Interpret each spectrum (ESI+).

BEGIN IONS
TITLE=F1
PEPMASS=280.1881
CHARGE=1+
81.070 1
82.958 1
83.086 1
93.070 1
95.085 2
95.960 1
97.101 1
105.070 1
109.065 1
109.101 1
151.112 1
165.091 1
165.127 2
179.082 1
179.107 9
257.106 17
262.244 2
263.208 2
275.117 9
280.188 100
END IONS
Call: Ion formula C14H27NNaO3+; adduct and structure open. Another ion of the same compound would help confirm this. Eluted at 9.6 min.

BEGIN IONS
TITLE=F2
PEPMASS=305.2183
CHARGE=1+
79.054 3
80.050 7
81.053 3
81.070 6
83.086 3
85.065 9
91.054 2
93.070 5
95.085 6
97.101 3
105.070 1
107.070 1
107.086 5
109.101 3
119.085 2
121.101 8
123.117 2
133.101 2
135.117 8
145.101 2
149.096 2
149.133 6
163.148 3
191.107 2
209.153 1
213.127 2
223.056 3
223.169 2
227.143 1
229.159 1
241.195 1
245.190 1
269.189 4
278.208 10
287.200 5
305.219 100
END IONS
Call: Likely formula C16H30N2O2 ([M+Na]+, ion C16H30N2NaO2+). Another ion of the same compound would help confirm this. Eluted at 10.3 min.
Assigned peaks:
  m/z 305.219 precursor
  m/z 278.208 C15H29NNaO2+
  m/z 223.169 C14H23O2+
  m/z 209.153 C13H21O2+
  m/z 163.148 C12H19+
  m/z 149.133 C11H17+
  m/z 149.096 C10H13O+
  m/z 145.101 C11H13+
  m/z 135.117 C10H15+
  m/z 133.101 C10H13+
  m/z 123.117 C9H15+
  m/z 121.101 C9H13+
  m/z 119.085 C9H11+
  m/z 109.101 C8H13+
  m/z 107.086 C8H11+
  m/z 105.070 C8H9+
  m/z 97.101 C7H13+
  m/z 95.085 C7H11+
  m/z 93.070 C7H9+
  m/z 91.054 C7H7+
  m/z 85.065 C5H9O+
  m/z 83.086 C6H11+
  m/z 81.070 C6H9+
  m/z 80.050 C5H6N+
  m/z 79.054 C6H7+

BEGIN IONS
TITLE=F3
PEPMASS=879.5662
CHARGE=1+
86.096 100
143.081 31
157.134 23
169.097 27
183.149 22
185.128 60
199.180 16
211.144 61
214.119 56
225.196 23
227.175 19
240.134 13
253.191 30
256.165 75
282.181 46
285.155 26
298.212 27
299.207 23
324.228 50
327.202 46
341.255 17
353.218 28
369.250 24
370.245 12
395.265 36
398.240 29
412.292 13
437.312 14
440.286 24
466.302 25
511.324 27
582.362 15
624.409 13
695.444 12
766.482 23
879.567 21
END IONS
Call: By mass alone: 143.081 C6H11N2O2+, 86.096 C5H12N+. Commonly read as 86.096 (leucine or isoleucine immonium), though other structures fit. Formula: undetermined. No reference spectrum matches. Eluted at 9.8 min.

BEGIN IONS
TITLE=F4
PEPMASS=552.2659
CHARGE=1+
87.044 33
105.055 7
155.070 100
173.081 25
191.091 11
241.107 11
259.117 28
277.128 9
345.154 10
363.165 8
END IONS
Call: Likely CC(O)CC(=O)OC(C)CC(=O)OC(C)CC(=O)OC(C)CC(=O)OC(C)CC(=O)OC(C)CC(=O)O (C24H38O13, [M+NH4]+). Class: Carboxylic acids and derivatives. Eluted at 9.4 min.
Chance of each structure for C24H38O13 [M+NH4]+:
  CC(O)CC(=O)OC(C)CC(=O)OC(C)CC(=O)OC(C)CC(=O)OC(C)CC(=O)OC(C)CC(=O)O (0.76)
  something else (0.24)
Assigned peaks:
  m/z 363.165 C16H27O9+
  m/z 345.154 C16H25O8+
  m/z 277.128 C12H21O7+
  m/z 259.117 C12H19O6+
  m/z 241.107 C12H17O5+
  m/z 191.091 C8H15O5+
  m/z 173.081 C8H13O4+
  m/z 155.070 C8H11O3+
  m/z 105.055 C4H9O3+
  m/z 87.044 C4H7O2+

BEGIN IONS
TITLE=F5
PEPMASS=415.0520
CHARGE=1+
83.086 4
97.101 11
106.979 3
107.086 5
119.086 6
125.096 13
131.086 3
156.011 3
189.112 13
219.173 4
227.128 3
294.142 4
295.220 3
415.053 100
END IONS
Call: By mass alone: 131.086 C10H11+, 119.086 C9H11+, 107.086 C8H11+, 97.101 C7H13+, 83.086 C6H11+. Formula: undetermined. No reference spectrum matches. Eluted at 9.3 min.

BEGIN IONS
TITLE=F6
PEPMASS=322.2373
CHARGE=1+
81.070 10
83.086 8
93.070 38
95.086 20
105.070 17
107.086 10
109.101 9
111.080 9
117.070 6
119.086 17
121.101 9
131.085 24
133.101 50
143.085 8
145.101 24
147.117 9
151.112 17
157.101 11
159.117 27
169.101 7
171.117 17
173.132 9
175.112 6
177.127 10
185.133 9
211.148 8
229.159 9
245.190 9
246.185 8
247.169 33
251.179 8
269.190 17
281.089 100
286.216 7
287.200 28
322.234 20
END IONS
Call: Ion formula C19H32NO3+; adduct and structure open. Eluted at 9.7 min.
Assigned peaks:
  m/z 322.234 precursor
  m/z 287.200 C19H27O2+
  m/z 286.216 C19H28NO+
  m/z 269.190 C19H25O+
  m/z 251.179 C19H23+
  m/z 247.169 C16H23O2+
  m/z 246.185 C16H24NO+
  m/z 245.190 C17H25O+
  m/z 229.159 C16H21O+
  m/z 211.148 C16H19+
  m/z 177.127 C12H17O+
  m/z 175.112 C12H15O+
  m/z 173.132 C13H17+
  m/z 171.117 C13H15+
  m/z 169.101 C13H13+
  m/z 159.117 C12H15+
  m/z 157.101 C12H13+
  m/z 151.112 C10H15O+
  m/z 147.117 C11H15+
  m/z 145.101 C11H13+
  m/z 143.085 C11H11+
  m/z 133.101 C10H13+
  m/z 131.085 C10H11+
  m/z 121.101 C9H13+
  m/z 119.086 C9H11+
  m/z 117.070 C9H9+
  m/z 111.080 C7H11O+
  m/z 109.101 C8H13+
  m/z 107.086 C8H11+
  m/z 105.070 C8H9+
  m/z 95.086 C7H11+
  m/z 93.070 C7H9+
  m/z 83.086 C6H11+
  m/z 81.070 C6H9+

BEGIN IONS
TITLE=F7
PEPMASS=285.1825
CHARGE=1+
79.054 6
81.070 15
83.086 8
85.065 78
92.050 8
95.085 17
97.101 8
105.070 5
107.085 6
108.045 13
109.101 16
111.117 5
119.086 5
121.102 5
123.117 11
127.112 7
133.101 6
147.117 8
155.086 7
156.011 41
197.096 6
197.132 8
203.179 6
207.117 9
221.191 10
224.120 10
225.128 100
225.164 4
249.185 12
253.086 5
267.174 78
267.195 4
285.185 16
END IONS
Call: Tentative composition C19H25O2+. Eluted at 10.7 min.
Assigned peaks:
  m/z 285.185 precursor
  m/z 267.174 C19H23O+
  m/z 225.164 C17H21+
  m/z 225.128 C16H17O+
  m/z 207.117 C16H15+
  m/z 203.179 C15H23+
  m/z 197.132 C15H17+
  m/z 197.096 C14H13O+
  m/z 155.086 C12H11+
  m/z 147.117 C11H15+
  m/z 133.101 C10H13+
  m/z 127.112 C8H15O+
  m/z 123.117 C9H15+
  m/z 121.102 C9H13+
  m/z 119.086 C9H11+
  m/z 111.117 C8H15+
  m/z 109.101 C8H13+
  m/z 107.085 C8H11+
  m/z 105.070 C8H9+
  m/z 97.101 C7H13+
  m/z 95.085 C7H11+
  m/z 85.065 C5H9O+
  m/z 83.086 C6H11+
  m/z 81.070 C6H9+
  m/z 79.054 C6H7+

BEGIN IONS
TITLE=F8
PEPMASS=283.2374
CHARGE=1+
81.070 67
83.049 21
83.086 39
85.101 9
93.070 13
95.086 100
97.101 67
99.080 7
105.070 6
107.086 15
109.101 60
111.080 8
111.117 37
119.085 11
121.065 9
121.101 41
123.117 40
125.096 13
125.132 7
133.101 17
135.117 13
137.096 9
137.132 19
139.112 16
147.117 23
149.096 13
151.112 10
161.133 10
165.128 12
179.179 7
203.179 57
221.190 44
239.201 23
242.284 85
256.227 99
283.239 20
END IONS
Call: Likely formula C16H30N2O2 ([M+H]+, ion C16H31N2O2+). Eluted at 10.3 min.
Assigned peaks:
  m/z 283.239 precursor
  m/z 256.227 C15H30NO2+
  m/z 239.201 C15H27O2+
  m/z 221.190 C15H25O+
  m/z 203.179 C15H23+
  m/z 179.179 C13H23+
  m/z 165.128 C11H17O+
  m/z 151.112 C10H15O+
  m/z 149.096 C10H13O+
  m/z 147.117 C11H15+
  m/z 139.112 C9H15O+
  m/z 137.132 C10H17+
  m/z 137.096 C9H13O+
  m/z 135.117 C10H15+
  m/z 133.101 C10H13+
  m/z 125.132 C9H17+
  m/z 125.096 C8H13O+
  m/z 123.117 C9H15+
  m/z 121.101 C9H13+
  m/z 121.065 C8H9O+
  m/z 119.085 C9H11+
  m/z 111.117 C8H15+
  m/z 111.080 C7H11O+
  m/z 109.101 C8H13+
  m/z 107.086 C8H11+
  m/z 105.070 C8H9+
  m/z 99.080 C6H11O+
  m/z 97.101 C7H13+
  m/z 95.086 C7H11+
  m/z 93.070 C7H9+
  m/z 85.101 C6H13+
  m/z 83.086 C6H11+
  m/z 83.049 C5H7O+
  m/z 81.070 C6H9+

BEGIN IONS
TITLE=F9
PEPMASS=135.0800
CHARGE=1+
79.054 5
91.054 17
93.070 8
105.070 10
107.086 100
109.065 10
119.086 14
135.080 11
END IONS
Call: Likely formula C9H10O ([M+H]+, ion C9H11O+). Class: Benzene and substituted derivatives. Eluted at 10.5 min.
Chance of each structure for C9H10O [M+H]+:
  3,4-Dimethylbenzaldehyde, Cc1ccc(C=O)cc1C (0.15)
  2,4-Dimethylbenzaldehyde, Cc1ccc(C=O)c(C)c1 (0.07)
  3,5-Dimethylbenzaldehyde, Cc1cc(C)cc(C=O)c1 (0.04)
  something else (0.74)
Assigned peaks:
  m/z 135.080 precursor
  m/z 109.065 C7H9O+
  m/z 107.086 C8H11+
  m/z 105.070 C8H9+
  m/z 93.070 C7H9+
  m/z 91.054 C7H7+
  m/z 79.054 C6H7+

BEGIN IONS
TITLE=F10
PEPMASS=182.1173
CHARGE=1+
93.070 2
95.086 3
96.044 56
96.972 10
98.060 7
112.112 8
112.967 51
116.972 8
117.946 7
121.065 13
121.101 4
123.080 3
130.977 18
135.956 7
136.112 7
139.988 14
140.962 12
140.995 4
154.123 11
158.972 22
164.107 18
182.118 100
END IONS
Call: Tentative composition C10H16NO2+. This spectrum alone may not be enough to confirm it. Eluted at 10.7 min.

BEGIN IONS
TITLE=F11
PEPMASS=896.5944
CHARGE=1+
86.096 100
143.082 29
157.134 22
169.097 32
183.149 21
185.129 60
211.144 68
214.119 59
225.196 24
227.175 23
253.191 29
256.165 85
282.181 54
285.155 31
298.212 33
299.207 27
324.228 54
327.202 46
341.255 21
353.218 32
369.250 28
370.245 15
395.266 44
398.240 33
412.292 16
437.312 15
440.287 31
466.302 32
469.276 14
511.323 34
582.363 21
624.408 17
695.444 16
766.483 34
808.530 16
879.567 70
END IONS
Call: Precursor loses NH3 to 879.567. By mass alone: 86.096 C5H12N+. Commonly read as 86.096 (leucine or isoleucine immonium), though other structures fit. Formula: undetermined. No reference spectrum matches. Eluted at 9.8 min.

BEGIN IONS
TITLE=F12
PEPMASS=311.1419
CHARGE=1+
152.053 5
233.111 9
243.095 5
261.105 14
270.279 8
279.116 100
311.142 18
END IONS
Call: Precursor loses CH4O to 279.116. Ranked ion formulas (unconfirmed): C15H23N2O3S+ (score 0.31, explains 90%). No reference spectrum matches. Eluted at 9.9 min.

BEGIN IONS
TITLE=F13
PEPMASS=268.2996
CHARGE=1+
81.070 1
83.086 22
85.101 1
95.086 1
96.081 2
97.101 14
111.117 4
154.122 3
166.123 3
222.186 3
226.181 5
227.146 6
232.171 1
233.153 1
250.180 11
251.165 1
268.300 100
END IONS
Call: By mass alone: 111.117 C8H15+, 97.101 C7H13+, 85.101 C6H13+, 83.086 C6H11+. Formula: undetermined. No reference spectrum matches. Eluted at 10.1 min.

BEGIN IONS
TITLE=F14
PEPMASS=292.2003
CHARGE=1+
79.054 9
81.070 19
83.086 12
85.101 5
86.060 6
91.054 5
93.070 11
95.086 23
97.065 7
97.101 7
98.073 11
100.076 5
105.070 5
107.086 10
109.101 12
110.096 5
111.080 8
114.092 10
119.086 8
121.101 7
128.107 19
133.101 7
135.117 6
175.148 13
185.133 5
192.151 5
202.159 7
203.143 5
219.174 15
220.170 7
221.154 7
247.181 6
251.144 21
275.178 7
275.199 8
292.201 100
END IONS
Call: By mass alone: 135.117 C10H15+, 133.101 C10H13+, 121.101 C9H13+, 119.086 C9H11+, 110.096 C7H12N+, 109.101 C8H13+, 107.086 C8H11+, 105.070 C8H9+, 97.101 C7H13+, 95.086 C7H11+, 93.070 C7H9+, 91.054 C7H7+, 86.060 C4H8NO+, 85.101 C6H13+, 83.086 C6H11+, 81.070 C6H9+, 79.054 C6H7+. Commonly read as 91.054 (benzyl or tropylium), though other structures fit. Formula: undetermined. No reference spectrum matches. Eluted at 10.7 min.

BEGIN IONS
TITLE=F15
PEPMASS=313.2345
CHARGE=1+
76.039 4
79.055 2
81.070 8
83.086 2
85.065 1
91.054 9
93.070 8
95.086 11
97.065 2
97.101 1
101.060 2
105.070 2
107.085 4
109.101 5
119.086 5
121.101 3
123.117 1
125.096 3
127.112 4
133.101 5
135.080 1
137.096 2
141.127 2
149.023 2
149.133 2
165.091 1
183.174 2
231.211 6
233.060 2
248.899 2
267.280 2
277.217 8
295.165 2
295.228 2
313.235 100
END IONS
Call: By mass alone: 109.101 C8H13+, 107.085 C8H11+, 105.070 C8H9+, 101.060 C5H9O2+, 97.101 C7H13+, 97.065 C6H9O+, 95.086 C7H11+, 93.070 C7H9+, 91.054 C7H7+, 83.086 C6H11+, 81.070 C6H9+, 79.055 C6H7+, 76.039 C2H6NO2+. Commonly read as 91.054 (benzyl or tropylium), though other structures fit. Formula: undetermined. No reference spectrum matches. Eluted at 10.1 min.

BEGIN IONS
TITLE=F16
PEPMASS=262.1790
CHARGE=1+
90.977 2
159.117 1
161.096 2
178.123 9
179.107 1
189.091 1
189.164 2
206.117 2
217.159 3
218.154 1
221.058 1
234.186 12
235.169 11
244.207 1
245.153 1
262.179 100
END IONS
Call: Ion formula C14H25NNaO2+; adduct and structure open. Another ion of the same compound would help confirm this. Eluted at 9.7 min.
